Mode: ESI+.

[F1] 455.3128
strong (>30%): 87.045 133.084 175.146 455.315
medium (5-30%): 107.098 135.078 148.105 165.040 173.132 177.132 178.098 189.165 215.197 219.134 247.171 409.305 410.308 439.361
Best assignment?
Ion formula probably C29H43O4+. This scan alone may not settle the call. Much of the strong signal is not assigned to this ion. Observed at 6.9 min.

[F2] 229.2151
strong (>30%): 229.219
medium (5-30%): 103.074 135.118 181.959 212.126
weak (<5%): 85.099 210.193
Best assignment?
Peaks explained: 103.074 C5H11O2+, 85.099 C6H13+. Ion C14H29O2+, likely [M+H]+ of C14H28O2; structure open. Observed at 7.0 min.

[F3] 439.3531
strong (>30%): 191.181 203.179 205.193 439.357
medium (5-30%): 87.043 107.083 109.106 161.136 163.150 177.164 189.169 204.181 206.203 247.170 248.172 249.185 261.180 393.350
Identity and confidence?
Ion formula probably C30H47O2+. Likely class: Prenol lipids. Observed at 7.2 min.
Chance of each structure for C30H48O3 [M+H-H2O]+: Maprounic acid b805169k075, CC1CCC2(C)CCC3(C)C(=CCC4C5(C)CCC(O)C(C)(C)C5CCC43C)C2C1C(=O)O, p=0.11; Ursolic acid (Malol), CC1CC(C(=O)O)C2CCC3(C)C(=CCC4C5(C)CCC(O)C(C)(C)C5CCC43C)C2C1C, p=0.05; Dulcioic acid, CC1C(C(=O)O)CCC2(C)CCC3(C)C(=CCC4C5(C)CCC(O)C(C)(C)C5CCC43C)C12, p=0.03; not listed, p=0.81

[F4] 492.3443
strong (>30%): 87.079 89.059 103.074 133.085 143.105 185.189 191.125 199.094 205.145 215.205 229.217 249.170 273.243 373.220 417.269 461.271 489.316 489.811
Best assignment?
Low-mass fragments fit 89.059 C4H9O2+. Often a marker: 89.059 (polyethylene glycol unit); isomers are possible. Observed at 7.2 min.

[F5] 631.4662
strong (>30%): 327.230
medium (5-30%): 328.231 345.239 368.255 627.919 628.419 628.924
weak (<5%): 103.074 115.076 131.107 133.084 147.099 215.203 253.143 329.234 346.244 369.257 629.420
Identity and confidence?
Ion formula probably C40H64NaO4+. Observed at 7.3 min.

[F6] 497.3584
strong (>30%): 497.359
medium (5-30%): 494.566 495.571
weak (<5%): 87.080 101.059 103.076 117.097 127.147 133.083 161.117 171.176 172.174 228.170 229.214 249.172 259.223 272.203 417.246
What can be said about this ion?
Ion formula probably C30H50NaO4+. This ion alone may not settle the call. Observed at 7.4 min.

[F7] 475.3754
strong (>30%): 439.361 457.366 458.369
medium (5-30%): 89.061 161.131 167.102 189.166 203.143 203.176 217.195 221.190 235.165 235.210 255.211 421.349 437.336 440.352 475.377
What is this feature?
Main product ions: 457.366 C30H49O3+, 439.361 C30H47O2+, 217.195 C16H25+. Ion formula probably C30H51O4+. Observed at 7.4 min.

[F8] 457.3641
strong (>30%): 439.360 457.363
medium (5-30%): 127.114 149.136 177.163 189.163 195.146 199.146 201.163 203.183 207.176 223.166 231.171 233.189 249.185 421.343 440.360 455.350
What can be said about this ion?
Ion formula probably C30H49O3+. Observed at 7.4 min.

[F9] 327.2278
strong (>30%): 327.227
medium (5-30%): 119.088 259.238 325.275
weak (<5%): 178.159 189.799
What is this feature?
Composition C20H32NaO2+; not identified further. This ion alone may not settle the call. Observed at 7.4 min.

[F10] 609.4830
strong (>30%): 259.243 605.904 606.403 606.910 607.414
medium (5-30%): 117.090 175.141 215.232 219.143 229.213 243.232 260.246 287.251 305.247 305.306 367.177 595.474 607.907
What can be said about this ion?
Ion formula probably C40H65O4+. This scan alone may not settle the call. Much of the strong signal is not assigned to this ion. Observed at 7.5 min.

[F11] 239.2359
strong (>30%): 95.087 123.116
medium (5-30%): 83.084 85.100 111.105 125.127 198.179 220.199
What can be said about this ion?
Assigned ions: 123.116 C9H15+, 95.087 C7H11+, 85.100 C6H13+, 83.084 C6H11+. Ion formula probably C16H31O+. Observed at 7.7 min.

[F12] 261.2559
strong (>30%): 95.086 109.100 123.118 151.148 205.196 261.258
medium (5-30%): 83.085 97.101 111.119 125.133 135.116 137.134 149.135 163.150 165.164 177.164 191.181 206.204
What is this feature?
Ion formula probably C19H33+. This scan alone may not settle the call. Observed at 7.7 min.

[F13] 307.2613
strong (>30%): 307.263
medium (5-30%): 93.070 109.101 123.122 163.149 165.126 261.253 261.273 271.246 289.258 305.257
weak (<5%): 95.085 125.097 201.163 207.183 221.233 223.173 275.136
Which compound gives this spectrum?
Ion formula probably C20H35O2+. Observed at 7.7 min.

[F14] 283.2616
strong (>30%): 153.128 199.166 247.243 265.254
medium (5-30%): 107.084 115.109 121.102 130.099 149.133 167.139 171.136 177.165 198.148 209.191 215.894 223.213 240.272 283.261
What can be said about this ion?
Ion C18H35O2+, likely [M+H]+ of C18H34O2; structure open. Observed at 7.8 min.
Chance of each structure for C18H34O2 [M+H]+: 5-tetradecyloxolan-2-one, CCCCCCCCCCCCCCC1CCC(=O)O1, p=0.10; 13-hexyl-oxacyclotridecan-2-one, CCCCCCC1CCCCCCCCCCC(=O)O1, p=0.05; 10-nonyloxecan-2-one, CCCCCCCCCC1CCCCCCCC(=O)O1, p=0.03; 12-heptyl-oxacyclododecan-2-one, CCCCCCCC1CCCCCCCCCC(=O)O1 (in silico), p=0.03; not listed, p=0.79

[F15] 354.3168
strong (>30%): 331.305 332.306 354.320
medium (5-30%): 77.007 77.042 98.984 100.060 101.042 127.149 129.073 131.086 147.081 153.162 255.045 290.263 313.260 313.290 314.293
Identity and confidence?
Low-mass fragments fit 153.162 C11H21+, 127.149 C9H19+. Observed at 7.8 min.

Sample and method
Acquired on: maXis
This injection: run type: blank
Data set: skin swabs
Keywords: skin swabs, lesions
